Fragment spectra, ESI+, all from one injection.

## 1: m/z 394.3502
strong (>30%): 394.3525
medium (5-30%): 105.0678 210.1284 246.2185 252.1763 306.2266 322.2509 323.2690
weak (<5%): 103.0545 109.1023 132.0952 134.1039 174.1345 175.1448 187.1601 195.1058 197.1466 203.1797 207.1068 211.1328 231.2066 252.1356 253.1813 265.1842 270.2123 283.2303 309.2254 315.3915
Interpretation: Fragments with one fitting formula: 109.1023 C8H13+. Candidate ion formulas, none certain: C28H44N+ 0.14. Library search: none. Elutes at 10.2 min.

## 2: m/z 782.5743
strong (>30%): 184.0747
medium (5-30%): 185.0783 223.0683 285.0143 [C11H10O7P+] 299.0579 301.0580 337.2748 [C21H37O3+] 355.0744 356.0817 357.0696 359.0394
weak (<5%): 104.1067 210.0325 224.0655 225.0736 227.0474 266.9522 300.0697 358.0761 361.0313 362.0258 372.1196 374.0797 430.0913 431.1028 447.1187 506.1230
Interpretation: Likely the lipid PC 36:4 (C44H80NO8P, [M+H]+). (p = 0.76). Elutes at 10.2 min.

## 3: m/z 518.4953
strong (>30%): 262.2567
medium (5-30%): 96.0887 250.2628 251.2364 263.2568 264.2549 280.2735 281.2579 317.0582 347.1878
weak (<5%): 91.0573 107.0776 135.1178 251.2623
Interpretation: Ion formula probably C34H64NO2+. Some main peaks are unassigned, so the spectrum may be mixed. Elutes at 11.0 min.

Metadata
Sample origin: Mus musculus
MS platform: maXis
Sample: health: healthy; extract: methanol-water (7:3); background: antibiotic treated (ampicillin, vancomycin, neomycin, metronidazole); treatment: vehicle gavage; material: stomach; method: C18 reverse phase, ESI positive, maXis Impact HD
Project: Antibiotic Mice All Tissue
Tags: Antibiotics, Bile Acids, Mice tissue
Accession: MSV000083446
